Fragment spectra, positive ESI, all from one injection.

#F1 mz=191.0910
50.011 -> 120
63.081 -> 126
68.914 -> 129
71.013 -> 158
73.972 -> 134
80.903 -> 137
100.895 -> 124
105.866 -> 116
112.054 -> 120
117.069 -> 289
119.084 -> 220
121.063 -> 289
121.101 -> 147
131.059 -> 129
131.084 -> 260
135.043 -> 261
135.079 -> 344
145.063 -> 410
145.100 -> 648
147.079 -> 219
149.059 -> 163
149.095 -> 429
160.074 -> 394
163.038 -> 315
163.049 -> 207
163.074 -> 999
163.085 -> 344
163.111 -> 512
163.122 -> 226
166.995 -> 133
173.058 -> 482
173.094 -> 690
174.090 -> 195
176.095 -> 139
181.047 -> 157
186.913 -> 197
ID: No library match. Formula: undetermined. By mass alone: 174.090 C11H12NO+, 160.074 C10H10NO+, 149.095 C10H13O+, 145.063 C10H9O+, 135.079 C9H11O+, 131.084 C10H11+, 121.101 C9H13+, 119.084 C9H11+, 117.069 C9H9+. Observed at 1.6 min.

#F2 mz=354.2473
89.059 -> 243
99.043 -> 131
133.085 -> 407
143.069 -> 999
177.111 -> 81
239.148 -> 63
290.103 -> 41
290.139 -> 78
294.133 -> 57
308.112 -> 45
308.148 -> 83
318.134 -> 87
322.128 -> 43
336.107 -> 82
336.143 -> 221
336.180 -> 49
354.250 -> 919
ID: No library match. Formula candidates: C16H36NO7+, score 0.56. Assuming C16H36NO7+: fragment formulas: 239.148 C10H23O6+, 177.111 C8H17O4+, 143.069 C7H11O3+, 133.085 C6H13O3+, 99.043 C5H7O2+, 89.059 C4H9O2+. Observed at 3.7 min.

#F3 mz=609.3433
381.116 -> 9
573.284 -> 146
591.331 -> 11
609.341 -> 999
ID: Best ion formula, uncertain: C40H46N2NaO2+. This ion alone may not settle the call. Observed at 6.4 min.

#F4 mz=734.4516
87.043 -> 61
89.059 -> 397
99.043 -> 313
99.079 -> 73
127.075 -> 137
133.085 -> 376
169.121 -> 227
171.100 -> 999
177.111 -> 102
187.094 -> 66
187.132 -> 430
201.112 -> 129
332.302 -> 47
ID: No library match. Formula: undetermined. By mass alone: 171.100 C9H15O3+, 169.121 C10H17O2+, 133.085 C6H13O3+, 99.043 C5H7O2+, 89.059 C4H9O2+, 87.043 C4H7O2+. Observed at 5.9 min.

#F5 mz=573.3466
87.043 -> 141 <C4H7O2+>
89.059 -> 301 <C4H9O2+>
103.038 -> 126 <C4H7O3+>
131.070 -> 63 <C6H11O3+>
133.085 -> 202 <C6H13O3+>
143.106 -> 63 <C8H15O2+>
159.101 -> 999 <C8H15O3+>
163.096 -> 47 <C7H15O4+>
177.112 -> 49
185.117 -> 41 <C10H17O3+>
393.208 -> 59
555.336 -> 63
ID: Ion C26H53O13+, likely [M+H]+ of C26H52O13; structure open. Estimated probability 0.86. Observed at 6.2 min.
Candidates, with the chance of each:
HO-PEG13-OH, OCCOCCOCCOCCOCCOCCOCCOCCOCCOCCOCCOCCOCCO as [M+H-H2O]+, p=0.14
CCCCOC(=O)COCCOCCOCCOCCOCCOCCOCCOCCOCCOCCO as [M+H]+ (in silico), p=0.09
something else, p=0.77

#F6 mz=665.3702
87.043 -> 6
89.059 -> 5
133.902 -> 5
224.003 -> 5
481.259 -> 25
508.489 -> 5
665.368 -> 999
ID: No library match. Formula: undetermined. By mass alone: 89.059 C4H9O2+, 87.043 C4H7O2+. Observed at 5.9 min.

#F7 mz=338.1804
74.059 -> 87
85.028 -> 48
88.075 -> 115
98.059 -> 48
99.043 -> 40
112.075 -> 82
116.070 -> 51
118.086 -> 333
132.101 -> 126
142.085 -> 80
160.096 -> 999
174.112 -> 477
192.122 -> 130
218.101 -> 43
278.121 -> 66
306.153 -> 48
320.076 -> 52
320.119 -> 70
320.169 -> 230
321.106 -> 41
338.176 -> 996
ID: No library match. Formula candidates: C14H28NO8+, score 0.90. Assuming C14H28NO8+: assigned ions: 320.169 C14H26NO7+, 306.153 C13H24NO7+, 278.121 C11H20NO7+, 218.101 C9H16NO5+, 192.122 C8H18NO4+, 174.112 C8H16NO3+, 160.096 C7H14NO3+, 142.085 C7H12NO2+, 132.101 C6H14NO2+, 118.086 C5H12NO2+, 116.070 C5H10NO2+, 112.075 C6H10NO+, 99.043 C5H7O2+, 98.059 C5H8NO+, 88.075 C4H10NO+, 85.028 C4H5O2+, 74.059 C3H8NO+. Neutral losses: H2O to 320.169, C6H10O4 to 192.122. Observed at 0.8 min.

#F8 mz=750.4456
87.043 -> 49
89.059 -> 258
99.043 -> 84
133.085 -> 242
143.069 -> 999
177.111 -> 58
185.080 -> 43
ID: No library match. Formula candidates: C33H68NO17+, score 0.68. If right, neutral C33H64O17, [M+NH4]+. Assuming C33H68NO17+: main product ions: 185.080 C9H13O4+, 177.111 C8H17O4+, 143.069 C7H11O3+, 133.085 C6H13O3+, 99.043 C5H7O2+, 89.059 C4H9O2+, 87.043 C4H7O2+. Observed at 5.2 min.

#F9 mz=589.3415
87.043 -> 999 <C4H7O2+>
89.059 -> 387 <C4H9O2+>
131.033 -> 217 <C5H7O4+>
131.070 -> 65 <C6H11O3+>
133.085 -> 278 <C6H13O3+>
177.112 -> 41 <C8H17O4+>
349.182 -> 116
393.207 -> 59
394.209 -> 49
ID: Ion C26H53O14+, likely [M+H]+ of C26H52O14; structure open. Estimated probability 0.90. Observed at 4.8 min.
Candidates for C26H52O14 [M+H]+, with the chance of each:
CC(=O)OCCOCCOCCOCCOCCOCCOCCOCCOCCOCCOCCOCCO (in silico), p=0.19
COC(=O)CCOCCOCCOCCOCCOCCOCCOCCOCCOCCOCCOCCO, p=0.05
something else, p=0.76

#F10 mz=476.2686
52.977 -> 71
58.976 -> 87
67.920 -> 84
68.979 -> 72
85.982 -> 93
89.059 -> 756 <C4H9O2+>
90.062 -> 86
104.002 -> 98
112.979 -> 139
117.028 -> 93
119.939 -> 86
133.085 -> 999 <C6H13O3+>
152.143 -> 114 <C10H18N+>
169.851 -> 110
177.111 -> 202 <C8H17O4+>
214.897 -> 97
239.148 -> 98
246.738 -> 88
252.924 -> 87
254.759 -> 105
264.845 -> 90
267.298 -> 90
283.173 -> 112 <C12H27O7+ loss of C7H15NO5>
327.198 -> 838
345.914 -> 96
363.154 -> 160
ID: Ion C19H42NO12+, likely [M+NH4]+ of C19H38O12; structure open. Estimated probability 0.74. Observed at 3.1 min.
Candidates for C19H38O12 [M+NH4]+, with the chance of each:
OCCOCCOCCOCCOCCOCCOCCOC1OCC(O)C(O)C1O (in silico), p=0.14
OCCOCCOCCOCCOCCOCCOCCOC1OC(CO)C(O)C1O (in silico), p=0.03
something else, p=0.83

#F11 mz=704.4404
89.022 -> 63 <C3H5O3+>
89.059 -> 249 <C4H9O2+>
95.085 -> 119 <C7H11+>
101.059 -> 82 <C5H9O2+>
133.085 -> 282 <C6H13O3+>
177.112 -> 54
185.116 -> 999 <C10H17O3+>
199.131 -> 51 <C11H19O3+>
215.126 -> 281 <C11H19O4+>
229.143 -> 45
259.154 -> 66
303.178 -> 47 <C15H27O6+>
ID: Best ion formula, uncertain: C32H66NO15+. This spectrum alone may not be enough to confirm it. Estimated probability 0.67. Observed at 6.1 min.

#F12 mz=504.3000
89.059 -> 552 <C4H9O2+>
133.085 -> 990 <C6H13O3+>
134.088 -> 54
177.111 -> 345 <C8H17O4+>
221.137 -> 61 <C10H21O5+>
239.148 -> 81 <C10H23O6+>
283.173 -> 109 <C12H27O7+>
327.199 -> 999 <C14H31O8+ loss of C7H15NO4>
328.203 -> 113
ID: Ion C21H46NO12+, likely [M+NH4]+ of C21H42O12; structure open. Class: Organooxygen compounds. Estimated probability 0.90. Observed at 3.1 min.

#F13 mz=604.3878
76.995 -> 43
89.059 -> 292 <C4H9O2+>
113.137 -> 51
123.079 -> 479 <C8H11O+>
129.090 -> 999 <C7H13O2+>
133.085 -> 204 <C6H13O3+>
153.150 -> 50
163.073 -> 99 <C10H11O2+>
167.069 -> 418 <C9H11O3+>
172.136 -> 42
199.132 -> 51 <C11H19O3+>
261.086 -> 47
278.246 -> 282 <C18H32NO+>
279.807 -> 44
305.150 -> 43
311.003 -> 46
322.268 -> 72
460.841 -> 49
593.391 -> 78
593.487 -> 46
598.746 -> 50
ID: Best ion formula, uncertain: C27H58NO13+. Estimated probability 0.51. Observed at 6.5 min.

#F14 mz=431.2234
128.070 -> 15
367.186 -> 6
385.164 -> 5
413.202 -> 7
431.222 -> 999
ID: Best ion formula, uncertain: C19H36NaO9+. This ion alone may not settle the call. Observed at 5.6 min.

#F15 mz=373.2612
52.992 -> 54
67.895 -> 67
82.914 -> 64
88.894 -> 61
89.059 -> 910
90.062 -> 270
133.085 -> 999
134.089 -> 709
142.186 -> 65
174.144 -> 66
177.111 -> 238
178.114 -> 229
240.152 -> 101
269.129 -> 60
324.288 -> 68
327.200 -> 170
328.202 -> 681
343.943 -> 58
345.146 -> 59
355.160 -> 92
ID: Ion C16H38NO8+, likely [M+NH4]+ of C16H34O8; structure open. What was isolated is the M+1 isotope of that ion. Estimated probability 0.76. Observed at 2.9 min.

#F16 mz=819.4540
62.953 -> 5
89.059 -> 6 <C4H9O2+>
133.085 -> 11 <C6H13O3+>
219.862 -> 5
615.689 -> 5
819.450 -> 999 <C35H72NaO19+ (precursor)>
ID: Ion C35H72NaO19+, likely [M+Na]+ of C35H72O19; structure open. This ion alone may not settle the call. Estimated probability 0.84. Observed at 4.4 min.

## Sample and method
Source given for the study: environmental samples
Mass spectrometer: LTQ Orbitrap Elite
Material: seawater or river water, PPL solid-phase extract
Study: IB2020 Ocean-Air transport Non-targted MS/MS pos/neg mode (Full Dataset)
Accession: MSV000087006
